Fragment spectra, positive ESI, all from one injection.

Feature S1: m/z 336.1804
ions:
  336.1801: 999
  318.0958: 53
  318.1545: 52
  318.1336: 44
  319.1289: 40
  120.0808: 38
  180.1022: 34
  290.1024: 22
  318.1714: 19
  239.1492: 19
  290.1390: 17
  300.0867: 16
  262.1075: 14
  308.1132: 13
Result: Best ion formula, uncertain: C18H26NO5+. tR 463 s.

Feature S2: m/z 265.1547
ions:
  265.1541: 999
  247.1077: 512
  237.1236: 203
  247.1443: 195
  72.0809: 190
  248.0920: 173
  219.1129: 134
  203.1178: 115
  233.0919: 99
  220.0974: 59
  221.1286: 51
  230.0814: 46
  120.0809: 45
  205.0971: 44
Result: Ion formula C14H21N2O3+; adduct and structure open. Confidence 0.99. tR 472 s.
Fragment ions: 265.1541 C14H21N2O3+ precursor | 247.1443 C14H19N2O2+ (H2O lost) | 237.1236 C12H17N2O3+ (C2H4 lost) | 221.1286 C12H17N2O2+ (C2H4O lost) | 220.0974 C12H14NO3+ (C2H7N lost) | 219.1129 C12H15N2O2+ (C2H6O lost) | 205.0971 C11H13N2O2+ (C3H8O lost) | 203.1178 C12H15N2O+ (C2H6O2 lost) | 120.0809 C8H10N+ | 72.0809 C4H10N+

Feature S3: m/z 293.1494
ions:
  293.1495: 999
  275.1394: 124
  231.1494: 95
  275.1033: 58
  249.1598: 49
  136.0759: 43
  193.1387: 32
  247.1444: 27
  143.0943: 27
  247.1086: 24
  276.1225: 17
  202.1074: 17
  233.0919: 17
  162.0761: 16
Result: Likely formula C15H20N2O4 ([M+H]+, ion C15H21N2O4+). Confidence 0.78. tR 460 s.
Fragment ions: 293.1495 C15H21N2O4+ precursor | 276.1225 C15H18NO4+ (NH3 lost) | 275.1394 C15H19N2O3+ (H2O lost) | 249.1598 C14H21N2O2+ (CO2 lost) | 247.1444 C14H19N2O2+ (CH2O2 lost) | 247.1086 C13H15N2O3+ (C2H6O lost) | 233.0919 C12H13N2O3+ (C3H8O lost) | 231.1494 C14H19N2O+ (CH2O3 lost) | 202.1074 C9H16NO4+ (C6H5N lost) | 162.0761 C6H12NO4+ | 136.0759 C8H10NO+

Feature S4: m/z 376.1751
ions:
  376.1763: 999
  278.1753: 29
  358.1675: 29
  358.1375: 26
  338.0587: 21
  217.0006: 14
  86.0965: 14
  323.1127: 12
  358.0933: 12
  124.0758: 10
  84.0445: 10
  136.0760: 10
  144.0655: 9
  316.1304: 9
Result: Best ion formula, uncertain: C20H26NO6+. Confidence 0.56. tR 460 s.
Fragment ions: 376.1763 C20H26NO6+ precursor | 316.1304 C18H20O5+• | 278.1753 C16H24NO3+ (C4H2O3 lost) | 144.0655 C6H10NO3+ | 136.0760 C8H10NO+ | 124.0758 C7H10NO+ | 86.0965 C5H12N+ | 84.0445 C4H6NO+

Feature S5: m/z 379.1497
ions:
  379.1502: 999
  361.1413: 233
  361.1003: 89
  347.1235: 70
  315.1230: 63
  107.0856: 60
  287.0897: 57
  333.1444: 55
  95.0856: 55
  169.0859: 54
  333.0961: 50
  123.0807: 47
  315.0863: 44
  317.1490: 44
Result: Best ion formula, uncertain: C18H23N2O7+. A better scan would help confirm this. Confidence 0.80. tR 472 s.
Fragment ions: 379.1502 C18H23N2O7+ precursor | 347.1235 C17H19N2O6+ (CH4O lost) | 333.1444 C17H21N2O5+ (CH2O2 lost) | 317.1490 C17H21N2O4+ (CH2O3 lost) | 315.0863 C17H15O6+ (CH8N2O lost) | 169.0859 C9H13O3+ | 123.0807 C8H11O+ | 107.0856 C8H11+ | 95.0856 C7H11+

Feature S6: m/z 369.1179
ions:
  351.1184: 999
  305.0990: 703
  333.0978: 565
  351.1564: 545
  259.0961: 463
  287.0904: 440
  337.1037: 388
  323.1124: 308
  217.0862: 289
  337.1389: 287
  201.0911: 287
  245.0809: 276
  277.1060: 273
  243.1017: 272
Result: Ion formula C17H21O9+; adduct and structure open. Confidence 0.91. tR 461 s.
Fragment ions: 333.0978 C17H17O7+ (2 H2O lost) | 323.1124 C16H19O7+ (CH2O2 lost) | 259.0961 C15H15O4+ | 245.0809 C14H13O4+ | 243.1017 C15H15O3+ | 217.0862 C13H13O3+ | 201.0911 C13H13O2+

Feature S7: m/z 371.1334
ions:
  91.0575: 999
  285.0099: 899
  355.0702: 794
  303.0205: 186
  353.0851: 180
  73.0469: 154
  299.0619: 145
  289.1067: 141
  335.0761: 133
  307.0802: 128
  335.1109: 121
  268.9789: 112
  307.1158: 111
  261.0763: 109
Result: Reads as siloxane background ion. Confidence 0.95. tR 468 s.

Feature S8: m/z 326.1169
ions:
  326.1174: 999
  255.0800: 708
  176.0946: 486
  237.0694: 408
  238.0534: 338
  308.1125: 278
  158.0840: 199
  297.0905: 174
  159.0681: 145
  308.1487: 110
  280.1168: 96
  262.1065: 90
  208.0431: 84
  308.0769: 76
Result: Likely formula C14H19N3O4S ([M+H]+, ion C14H20N3O4S+). Confidence 0.80. tR 466 s.
Fragment ions: 326.1174 C14H20N3O4S+ precursor | 297.0905 C13H17N2O4S+ (CH3N lost) | 255.0800 C11H15N2O3S+ (C3H5NO lost) | 238.0534 C11H12NO3S+ (C3H8N2O lost) | 237.0694 C11H13N2O2S+ (C3H7NO2 lost) | 208.0431 C10H10NO2S+ | 176.0946 C10H12N2O+• | 159.0681 C10H9NO+• | 158.0840 C10H10N2+•

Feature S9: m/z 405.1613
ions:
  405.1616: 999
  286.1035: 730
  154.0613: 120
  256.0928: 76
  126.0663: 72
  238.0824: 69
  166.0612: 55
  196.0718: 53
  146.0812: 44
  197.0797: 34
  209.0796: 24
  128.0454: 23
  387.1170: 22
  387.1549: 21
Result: By mass alone: 154.0613 C6H8N3O2+, 146.0812 C6H12NO3+, 126.0663 C5H8N3O+. Candidate ion formulas, none certain: C15H25N4O9+, score 0.30. tR 472 s.

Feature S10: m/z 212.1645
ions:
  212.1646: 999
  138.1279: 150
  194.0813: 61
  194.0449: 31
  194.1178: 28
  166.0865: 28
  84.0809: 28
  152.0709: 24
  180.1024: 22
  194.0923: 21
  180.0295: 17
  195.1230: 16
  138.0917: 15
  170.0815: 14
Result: Likely formula C12H21NO2 ([M+H]+, ion C12H22NO2+). tR 463 s.

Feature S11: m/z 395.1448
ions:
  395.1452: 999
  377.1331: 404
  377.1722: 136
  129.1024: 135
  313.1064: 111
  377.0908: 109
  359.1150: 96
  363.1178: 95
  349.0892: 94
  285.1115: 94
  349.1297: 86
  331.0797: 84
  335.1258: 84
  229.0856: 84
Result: Ion formula C18H23N2O8+; adduct and structure open. A better scan would help confirm this. tR 467 s.

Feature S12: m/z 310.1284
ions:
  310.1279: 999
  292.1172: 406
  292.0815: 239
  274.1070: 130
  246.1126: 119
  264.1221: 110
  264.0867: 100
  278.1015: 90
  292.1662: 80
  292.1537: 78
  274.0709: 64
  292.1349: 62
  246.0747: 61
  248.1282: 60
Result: Likely formula C15H19NO6 ([M+H]+, ion C15H20NO6+). tR 469 s.

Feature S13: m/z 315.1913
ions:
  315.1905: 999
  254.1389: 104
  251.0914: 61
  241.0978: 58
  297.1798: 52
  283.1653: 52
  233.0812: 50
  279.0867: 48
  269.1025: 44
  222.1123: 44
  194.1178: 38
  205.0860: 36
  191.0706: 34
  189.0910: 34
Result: Neutral losses: H2O to 297.1798, CH4O to 283.1653. tR 470 s.

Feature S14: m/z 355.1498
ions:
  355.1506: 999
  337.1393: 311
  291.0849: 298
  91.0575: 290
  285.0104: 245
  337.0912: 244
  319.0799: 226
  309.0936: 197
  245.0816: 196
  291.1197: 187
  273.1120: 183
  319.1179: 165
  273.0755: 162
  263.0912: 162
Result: Best ion formula, uncertain: C16H23N2O7+. Another ion of the same compound would help confirm this. Confidence 0.84. tR 467 s.
Fragment ions: 355.1506 C16H23N2O7+ precursor | 337.1393 C16H21N2O6+ (H2O lost) | 291.1197 C11H19N2O7+ (C5H4 lost) | 273.0755 C15H13O5+ (CH10N2O2 lost) | 263.0912 C14H15O5+ (C2H8N2O2 lost) | 245.0816 C14H13O4+

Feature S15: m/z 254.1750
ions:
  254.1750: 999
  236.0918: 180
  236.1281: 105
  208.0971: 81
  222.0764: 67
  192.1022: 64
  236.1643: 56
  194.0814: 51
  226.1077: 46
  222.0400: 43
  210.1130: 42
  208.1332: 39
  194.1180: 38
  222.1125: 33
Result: Best ion formula, uncertain: C14H24NO3+. Another ion of the same compound would help confirm this. tR 468 s.

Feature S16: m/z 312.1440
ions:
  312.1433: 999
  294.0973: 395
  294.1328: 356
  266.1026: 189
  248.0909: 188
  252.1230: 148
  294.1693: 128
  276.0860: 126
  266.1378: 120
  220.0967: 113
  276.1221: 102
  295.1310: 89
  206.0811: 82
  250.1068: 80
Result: Likely formula C15H21NO6 ([M+H]+, ion C15H22NO6+). Confidence 0.89. tR 466 s.
Candidates for C15H21NO6 [M+H]+, with the chance of each: Domoic acid, CC(=CC=CC(C)C(=O)O)C1CNC(C(=O)O)C1CC(=O)O, p=0.39 | none of these, p=0.61
Fragment ions: 312.1433 C15H22NO6+ precursor | 294.1328 C15H20NO5+ (H2O lost) | 266.1026 C13H16NO5+ (C2H6O lost) | 252.1230 C13H18NO4+ (C2H4O2 lost) | 250.1068 C13H16NO4+ (C2H6O2 lost) | 220.0967 C12H14NO3+ (C3H8O3 lost) | 206.0811 C11H12NO3+

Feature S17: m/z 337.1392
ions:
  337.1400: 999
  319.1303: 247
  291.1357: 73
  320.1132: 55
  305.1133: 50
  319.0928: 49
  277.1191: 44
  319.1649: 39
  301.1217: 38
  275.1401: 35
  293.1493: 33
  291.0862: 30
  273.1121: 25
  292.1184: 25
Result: Ion formula C16H21N2O6+; adduct and structure open. tR 462 s.

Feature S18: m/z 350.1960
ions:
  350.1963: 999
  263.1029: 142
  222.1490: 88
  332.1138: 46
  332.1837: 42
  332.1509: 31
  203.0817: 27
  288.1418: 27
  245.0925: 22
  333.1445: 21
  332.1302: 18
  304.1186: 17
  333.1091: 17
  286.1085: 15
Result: Unknown. tR 472 s.

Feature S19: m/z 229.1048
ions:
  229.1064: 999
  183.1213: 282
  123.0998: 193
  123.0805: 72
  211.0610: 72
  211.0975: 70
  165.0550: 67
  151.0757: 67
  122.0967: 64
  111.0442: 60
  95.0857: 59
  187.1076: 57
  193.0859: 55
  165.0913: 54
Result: By mass alone: 122.0967 C8H12N+. tR 470 s.

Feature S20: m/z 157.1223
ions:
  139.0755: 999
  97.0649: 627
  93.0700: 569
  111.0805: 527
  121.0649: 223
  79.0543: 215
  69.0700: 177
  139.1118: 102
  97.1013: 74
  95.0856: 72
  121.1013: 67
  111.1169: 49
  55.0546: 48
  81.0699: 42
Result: Likely formula C9H16O2 ([M+H]+, ion C9H17O2+). Confidence 0.98. tR 471 s.
Fragment ions: 139.1118 C9H15O+ (H2O lost) | 121.1013 C9H13+ (2 H2O lost) | 111.1169 C8H15+ (CH2O2 lost) | 111.0805 C7H11O+ (C2H6O lost) | 97.1013 C7H13+ (C2H4O2 lost) | 97.0649 C6H9O+ (C3H8O lost) | 95.0856 C7H11+ (C2H6O2 lost) | 93.0700 C7H9+ (C2H8O2 lost) | 81.0699 C6H9+ (C3H8O2 lost) | 79.0543 C6H7+ (C3H10O2 lost) | 69.0700 C5H9+ (C4H8O2 lost) | 55.0546 C4H7+

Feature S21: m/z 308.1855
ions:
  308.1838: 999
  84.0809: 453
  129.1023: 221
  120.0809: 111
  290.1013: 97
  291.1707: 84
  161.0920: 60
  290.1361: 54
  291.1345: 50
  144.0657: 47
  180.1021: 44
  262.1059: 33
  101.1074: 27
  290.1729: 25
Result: By mass alone: 144.0657 C6H10NO3+, 129.1023 C6H13N2O+, 120.0809 C8H10N+, 101.1074 C5H13N2+, 84.0809 C5H10N+. Possible markers: 120.0809 (phenylalanine immonium), 84.0809 (lysine or pipecolate immonium). tR 465 s.

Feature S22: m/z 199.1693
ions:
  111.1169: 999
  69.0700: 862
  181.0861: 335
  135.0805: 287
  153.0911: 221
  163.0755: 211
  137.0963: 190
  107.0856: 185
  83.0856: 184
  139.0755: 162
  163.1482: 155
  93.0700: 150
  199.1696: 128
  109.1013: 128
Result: Tentatively 5-Dodecanolide, CCCCCCCC1CCCC(=O)O1 (C12H22O2, [M+H]+). Likely class: Lactones. Confidence 0.56. tR 467 s.
Candidates for C12H22O2 [M+H]+, with the chance of each: 5-Dodecanolide, CCCCCCCC1CCCC(=O)O1, p=0.56 | none of these, p=0.44
Fragment ions: 199.1696 C12H23O2+ precursor | 163.1482 C12H19+ (2 H2O lost) | 137.0963 C9H13O+ (C3H10O lost) | 111.1169 C8H15+ (C4H8O2 lost) | 109.1013 C8H13+ (C4H10O2 lost) | 107.0856 C8H11+ (C4H12O2 lost) | 93.0700 C7H9+ | 83.0856 C6H11+ | 69.0700 C5H9+

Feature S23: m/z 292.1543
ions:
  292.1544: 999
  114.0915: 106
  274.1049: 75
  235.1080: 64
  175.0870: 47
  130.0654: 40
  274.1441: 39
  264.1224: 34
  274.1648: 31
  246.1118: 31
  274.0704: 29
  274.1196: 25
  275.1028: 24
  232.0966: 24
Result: Best ion formula, uncertain: C16H22NO4+. Confidence 0.72. tR 465 s.
Fragment ions: 292.1544 C16H22NO4+ precursor | 274.1441 C16H20NO3+ (H2O lost) | 274.1196 C16H18O4+• | 264.1224 C14H18NO4+ (C2H4 lost) | 246.1118 C14H16NO3+ (C2H6O lost) | 232.0966 C13H14NO3+ (C3H8O lost) | 130.0654 C9H8N+ | 114.0915 C6H12NO+

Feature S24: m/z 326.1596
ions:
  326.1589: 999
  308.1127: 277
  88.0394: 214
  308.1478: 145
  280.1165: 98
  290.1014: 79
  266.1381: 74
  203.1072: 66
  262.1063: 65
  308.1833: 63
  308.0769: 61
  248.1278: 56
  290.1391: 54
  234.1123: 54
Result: Likely formula C16H23NO6 ([M+H]+, ion C16H24NO6+). tR 473 s.

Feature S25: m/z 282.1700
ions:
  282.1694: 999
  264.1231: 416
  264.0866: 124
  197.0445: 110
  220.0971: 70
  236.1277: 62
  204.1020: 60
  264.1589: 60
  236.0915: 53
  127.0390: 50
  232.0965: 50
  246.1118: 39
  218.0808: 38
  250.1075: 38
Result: Likely formula C15H23NO4 ([M+H]+, ion C15H24NO4+). tR 465 s.

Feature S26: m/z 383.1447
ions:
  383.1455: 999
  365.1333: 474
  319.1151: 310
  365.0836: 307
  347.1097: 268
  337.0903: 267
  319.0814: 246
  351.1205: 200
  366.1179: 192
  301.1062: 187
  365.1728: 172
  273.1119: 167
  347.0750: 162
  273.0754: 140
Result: Best ion formula, uncertain: C17H23N2O8+. A better scan would help confirm this. Confidence 0.89. tR 468 s.
Fragment ions: 383.1455 C17H23N2O8+ precursor | 366.1179 C17H20NO8+ (NH3 lost) | 319.0814 C16H15O7+ (CH8N2O lost) | 273.1119 C16H17O4+ | 273.0754 C15H13O5+

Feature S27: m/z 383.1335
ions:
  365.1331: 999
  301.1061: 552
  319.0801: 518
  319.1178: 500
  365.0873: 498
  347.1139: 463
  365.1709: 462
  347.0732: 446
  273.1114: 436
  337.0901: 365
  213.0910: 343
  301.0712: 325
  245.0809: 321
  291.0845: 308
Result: Likely formula C18H22O9 ([M+H]+, ion C18H23O9+). tR 465 s.

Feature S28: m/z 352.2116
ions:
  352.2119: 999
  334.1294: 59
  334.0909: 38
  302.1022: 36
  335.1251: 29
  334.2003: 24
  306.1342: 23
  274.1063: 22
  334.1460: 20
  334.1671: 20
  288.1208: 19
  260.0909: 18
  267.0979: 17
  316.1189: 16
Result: Best ion formula, uncertain: C19H30NO5+. Another ion of the same compound would help confirm this. tR 470 s.

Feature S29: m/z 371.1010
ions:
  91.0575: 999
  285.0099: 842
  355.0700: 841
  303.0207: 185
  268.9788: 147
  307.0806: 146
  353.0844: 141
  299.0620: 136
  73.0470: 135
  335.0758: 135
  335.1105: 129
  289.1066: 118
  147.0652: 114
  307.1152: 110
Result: Tentatively COC(=O)CCN1CCN(c2cccc(SC(F)(F)F)c2)CC1 or a related isomer (C15H19F3N2O2S, [M+Na]+). Confidence 0.54. tR 467 s.
Fragment ions: 355.0700 C14H15F3N2NaO2S+ (CH4 lost) | 307.1152 C15H17F3NNaO+• | 307.0806 C14H16F2NNaOS+• | 289.1066 C14H19F2O2S+ (CFN2Na lost) | 91.0575 C4H11S+

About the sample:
Source given for the study: environmental samples
Preparation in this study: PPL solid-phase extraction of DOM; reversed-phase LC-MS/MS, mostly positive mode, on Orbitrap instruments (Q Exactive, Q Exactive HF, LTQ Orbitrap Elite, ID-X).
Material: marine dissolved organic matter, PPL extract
Extract: PPL solid-phase extraction
Method: laboratory 24
Study: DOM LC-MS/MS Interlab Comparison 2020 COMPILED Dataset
